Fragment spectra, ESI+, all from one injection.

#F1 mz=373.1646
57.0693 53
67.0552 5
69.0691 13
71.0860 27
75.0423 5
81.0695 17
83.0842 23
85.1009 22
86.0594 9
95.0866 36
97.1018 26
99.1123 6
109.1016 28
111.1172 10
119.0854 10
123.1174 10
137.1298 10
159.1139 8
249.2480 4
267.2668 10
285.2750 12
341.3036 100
Low-mass fragments fit 123.1174 C9H15+, 119.0854 C9H11+, 111.1172 C8H15+, 109.1016 C8H13+, 97.1018 C7H13+, 86.0594 C4H8NO+, 85.1009 C6H13+, 81.0695 C6H9+, 71.0860 C5H11+, 69.0691 C5H9+, 57.0693 C4H9+. tR 9.7 min.

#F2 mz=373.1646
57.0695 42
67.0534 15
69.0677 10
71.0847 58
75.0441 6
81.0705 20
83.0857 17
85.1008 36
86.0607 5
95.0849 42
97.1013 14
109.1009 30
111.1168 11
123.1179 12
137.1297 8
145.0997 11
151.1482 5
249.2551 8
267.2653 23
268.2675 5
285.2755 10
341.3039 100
Low-mass fragments fit 151.1482 C11H19+, 111.1168 C8H15+, 109.1009 C8H13+, 97.1013 C7H13+, 95.0849 C7H11+, 86.0607 C4H8NO+, 85.1008 C6H13+, 83.0857 C6H11+, 81.0705 C6H9+, 75.0441 C3H7O2+, 71.0847 C5H11+, 67.0534 C5H7+, 57.0695 C4H9+. tR 9.9 min.

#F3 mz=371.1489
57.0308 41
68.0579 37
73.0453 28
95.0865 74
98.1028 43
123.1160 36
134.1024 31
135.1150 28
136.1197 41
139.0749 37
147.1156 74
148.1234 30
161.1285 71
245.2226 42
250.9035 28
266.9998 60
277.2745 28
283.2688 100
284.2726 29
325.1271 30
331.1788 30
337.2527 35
Low-mass fragments fit 147.1156 C11H15+, 123.1160 C9H15+. tR 9.6 min.

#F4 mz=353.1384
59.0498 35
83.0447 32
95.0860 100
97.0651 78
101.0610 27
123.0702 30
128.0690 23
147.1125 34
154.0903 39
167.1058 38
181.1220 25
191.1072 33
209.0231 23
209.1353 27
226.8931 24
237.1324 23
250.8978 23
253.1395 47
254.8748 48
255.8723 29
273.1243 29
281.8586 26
Low-mass fragments fit 97.0651 C6H9O+, 95.0860 C7H11+, 59.0498 C3H7O+. tR 9.4 min.

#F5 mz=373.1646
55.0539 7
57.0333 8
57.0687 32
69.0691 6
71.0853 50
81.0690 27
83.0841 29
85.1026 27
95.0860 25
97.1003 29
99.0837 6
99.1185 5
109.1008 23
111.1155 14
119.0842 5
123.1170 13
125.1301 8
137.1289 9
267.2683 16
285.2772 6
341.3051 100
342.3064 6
Low-mass fragments fit 123.1170 C9H15+, 109.1008 C8H13+, 97.1003 C7H13+, 95.0860 C7H11+, 81.0690 C6H9+, 71.0853 C5H11+, 69.0691 C5H9+, 57.0333 C3H5O+, 55.0539 C4H7+. tR 9.9 min.

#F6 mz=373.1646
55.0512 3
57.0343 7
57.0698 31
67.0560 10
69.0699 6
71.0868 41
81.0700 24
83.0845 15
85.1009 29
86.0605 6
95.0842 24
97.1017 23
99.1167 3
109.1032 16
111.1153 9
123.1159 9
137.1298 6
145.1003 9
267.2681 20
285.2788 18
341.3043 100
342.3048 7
Low-mass fragments fit 145.1003 C11H13+, 123.1159 C9H15+, 97.1017 C7H13+, 86.0605 C4H8NO+, 85.1009 C6H13+, 83.0845 C6H11+, 81.0700 C6H9+, 69.0699 C5H9+, 57.0698 C4H9+, 57.0343 C3H5O+. tR 9.6 min.

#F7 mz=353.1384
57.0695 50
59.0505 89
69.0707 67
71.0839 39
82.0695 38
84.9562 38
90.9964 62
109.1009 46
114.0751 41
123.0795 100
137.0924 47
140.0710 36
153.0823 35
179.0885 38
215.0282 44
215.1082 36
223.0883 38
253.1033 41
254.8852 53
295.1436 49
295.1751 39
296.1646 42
Low-mass fragments fit 140.0710 C7H10NO2+, 109.1009 C8H13+, 57.0695 C4H9+. tR 9.9 min.

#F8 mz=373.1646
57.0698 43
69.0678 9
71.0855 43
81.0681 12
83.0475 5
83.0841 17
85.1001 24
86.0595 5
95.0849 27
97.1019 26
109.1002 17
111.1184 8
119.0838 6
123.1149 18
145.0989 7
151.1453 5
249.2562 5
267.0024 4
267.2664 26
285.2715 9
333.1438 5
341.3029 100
Low-mass fragments fit 109.1002 C8H13+, 97.1019 C7H13+, 95.0849 C7H11+, 85.1001 C6H13+, 71.0855 C5H11+, 57.0698 C4H9+. tR 9.6 min.

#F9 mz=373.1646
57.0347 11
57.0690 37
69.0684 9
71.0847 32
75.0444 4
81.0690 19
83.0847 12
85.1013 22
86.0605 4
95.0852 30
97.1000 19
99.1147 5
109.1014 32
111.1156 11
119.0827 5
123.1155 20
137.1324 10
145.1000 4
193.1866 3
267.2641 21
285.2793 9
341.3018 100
Low-mass fragments fit 137.1324 C10H17+, 111.1156 C8H15+, 109.1014 C8H13+, 97.1000 C7H13+, 95.0852 C7H11+, 85.1013 C6H13+, 83.0847 C6H11+, 81.0690 C6H9+, 71.0847 C5H11+, 57.0690 C4H9+. tR 10.0 min.

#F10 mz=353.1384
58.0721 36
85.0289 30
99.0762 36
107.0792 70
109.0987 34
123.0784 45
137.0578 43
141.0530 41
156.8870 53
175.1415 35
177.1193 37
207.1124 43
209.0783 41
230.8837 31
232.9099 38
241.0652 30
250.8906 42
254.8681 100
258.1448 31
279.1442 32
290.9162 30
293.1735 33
Low-mass fragments fit 85.0289 C4H5O2+. tR 9.4 min.

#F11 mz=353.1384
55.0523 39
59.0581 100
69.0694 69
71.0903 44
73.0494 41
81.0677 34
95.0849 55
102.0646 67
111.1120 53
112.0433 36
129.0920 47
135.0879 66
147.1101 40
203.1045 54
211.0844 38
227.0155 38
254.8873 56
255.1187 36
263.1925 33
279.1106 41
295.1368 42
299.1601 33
Low-mass fragments fit 95.0849 C7H11+, 69.0694 C5H9+. tR 10.0 min.

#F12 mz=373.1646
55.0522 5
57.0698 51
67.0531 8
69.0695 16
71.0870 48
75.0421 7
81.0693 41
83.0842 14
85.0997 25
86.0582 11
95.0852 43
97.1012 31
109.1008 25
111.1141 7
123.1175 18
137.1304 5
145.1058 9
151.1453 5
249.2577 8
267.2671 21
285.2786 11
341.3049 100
Low-mass fragments fit 109.1008 C8H13+, 97.1012 C7H13+, 95.0852 C7H11+, 81.0693 C6H9+, 69.0695 C5H9+, 57.0698 C4H9+. tR 9.4 min.

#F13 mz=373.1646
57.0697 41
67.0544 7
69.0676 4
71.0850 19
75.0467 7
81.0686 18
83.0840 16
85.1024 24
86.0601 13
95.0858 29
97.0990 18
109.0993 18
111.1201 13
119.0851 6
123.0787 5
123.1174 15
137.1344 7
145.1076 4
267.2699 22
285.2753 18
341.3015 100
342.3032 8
Low-mass fragments fit 123.1174 C9H15+, 119.0851 C9H11+, 95.0858 C7H11+, 86.0601 C4H8NO+, 71.0850 C5H11+, 67.0544 C5H7+, 57.0697 C4H9+. tR 9.5 min.

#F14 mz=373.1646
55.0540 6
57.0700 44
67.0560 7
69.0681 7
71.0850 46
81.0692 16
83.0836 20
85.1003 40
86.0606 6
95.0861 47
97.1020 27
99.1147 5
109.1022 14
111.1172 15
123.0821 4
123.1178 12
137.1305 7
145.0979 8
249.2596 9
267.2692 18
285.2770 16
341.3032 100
Low-mass fragments fit 111.1172 C8H15+, 95.0861 C7H11+, 86.0606 C4H8NO+, 85.1003 C6H13+, 81.0692 C6H9+, 71.0850 C5H11+, 57.0700 C4H9+, 55.0540 C4H7+. tR 9.8 min.

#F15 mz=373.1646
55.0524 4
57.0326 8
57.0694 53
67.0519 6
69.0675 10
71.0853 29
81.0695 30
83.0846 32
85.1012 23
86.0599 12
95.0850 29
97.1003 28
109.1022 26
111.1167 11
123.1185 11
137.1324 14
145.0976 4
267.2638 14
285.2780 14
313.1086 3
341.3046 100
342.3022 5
Low-mass fragments fit 137.1324 C10H17+, 111.1167 C8H15+, 97.1003 C7H13+, 95.0850 C7H11+, 86.0599 C4H8NO+, 85.1012 C6H13+, 83.0846 C6H11+, 81.0695 C6H9+, 71.0853 C5H11+, 57.0694 C4H9+, 57.0326 C3H5O+. tR 9.8 min.

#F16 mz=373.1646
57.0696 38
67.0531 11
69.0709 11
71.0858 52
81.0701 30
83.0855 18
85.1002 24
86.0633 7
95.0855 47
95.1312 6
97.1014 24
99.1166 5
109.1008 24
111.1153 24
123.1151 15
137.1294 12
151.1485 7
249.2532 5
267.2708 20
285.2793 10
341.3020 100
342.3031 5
Low-mass fragments fit 151.1485 C11H19+, 109.1008 C8H13+, 97.1014 C7H13+, 95.0855 C7H11+, 85.1002 C6H13+, 83.0855 C6H11+, 81.0701 C6H9+, 71.0858 C5H11+, 57.0696 C4H9+. tR 10.1 min.

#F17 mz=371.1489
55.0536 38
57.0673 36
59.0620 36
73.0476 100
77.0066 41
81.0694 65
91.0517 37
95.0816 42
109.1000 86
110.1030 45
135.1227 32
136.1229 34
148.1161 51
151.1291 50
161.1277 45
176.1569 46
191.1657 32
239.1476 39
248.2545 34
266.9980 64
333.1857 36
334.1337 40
Low-mass fragments fit 109.1000 C8H13+, 81.0694 C6H9+, 55.0536 C4H7+. tR 9.9 min.

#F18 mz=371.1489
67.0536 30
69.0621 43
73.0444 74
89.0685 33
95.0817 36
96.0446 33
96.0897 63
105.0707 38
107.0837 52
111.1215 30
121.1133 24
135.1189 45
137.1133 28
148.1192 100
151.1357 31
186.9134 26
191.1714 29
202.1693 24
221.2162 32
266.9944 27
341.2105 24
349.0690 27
Low-mass fragments fit 96.0446 C5H6NO+, 67.0536 C5H7+. tR 10.0 min.

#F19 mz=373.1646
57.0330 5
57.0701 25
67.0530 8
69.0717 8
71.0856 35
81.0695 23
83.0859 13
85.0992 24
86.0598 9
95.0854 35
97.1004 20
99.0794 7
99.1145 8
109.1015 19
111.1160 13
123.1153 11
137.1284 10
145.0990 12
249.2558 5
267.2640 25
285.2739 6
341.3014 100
Low-mass fragments fit 111.1160 C8H15+, 109.1015 C8H13+, 97.1004 C7H13+, 95.0854 C7H11+, 86.0598 C4H8NO+, 83.0859 C6H11+, 81.0695 C6H9+, 71.0856 C5H11+, 57.0701 C4H9+. tR 9.5 min.

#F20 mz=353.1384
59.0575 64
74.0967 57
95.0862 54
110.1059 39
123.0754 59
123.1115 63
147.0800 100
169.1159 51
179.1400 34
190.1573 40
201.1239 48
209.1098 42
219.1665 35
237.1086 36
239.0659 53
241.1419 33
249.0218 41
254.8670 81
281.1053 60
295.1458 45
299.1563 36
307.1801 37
Low-mass fragments fit 95.0862 C7H11+, 74.0967 C4H12N+. tR 9.5 min.

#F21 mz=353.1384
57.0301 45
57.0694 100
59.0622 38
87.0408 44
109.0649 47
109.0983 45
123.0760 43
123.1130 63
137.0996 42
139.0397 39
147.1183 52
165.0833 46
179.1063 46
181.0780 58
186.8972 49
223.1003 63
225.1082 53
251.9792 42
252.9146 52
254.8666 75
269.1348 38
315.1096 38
Tentative composition C21H21O5+. Some main peaks are unassigned, so the spectrum may be mixed. tR 9.7 min.

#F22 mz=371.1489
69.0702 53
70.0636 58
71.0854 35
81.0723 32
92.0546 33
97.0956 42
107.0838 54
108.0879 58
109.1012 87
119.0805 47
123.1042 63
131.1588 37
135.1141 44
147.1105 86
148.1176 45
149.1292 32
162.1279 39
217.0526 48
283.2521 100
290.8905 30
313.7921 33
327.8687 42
Low-mass fragments fit 162.1279 C11H16N+, 119.0805 C4H11N2O2+, 109.1012 C8H13+, 71.0854 C5H11+, 69.0702 C5H9+. tR 9.5 min.

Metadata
Sample origin: Homo sapiens
Instrument: 6520 Quadrupole Time-of-Flight LC/MS
Study design: In vitro metabolism of curcumin by human liver microsomes, analysed by LC-MS to detect curcumin metabolites.
Preparation in this study: Curcumin incubated with human liver microsomes in vitro; analysed by LC-QTOF MS on an Agilent 6520.
Treatment: curcumin
Setting: in vitro incubation
Material: human liver microsomes
Dataset: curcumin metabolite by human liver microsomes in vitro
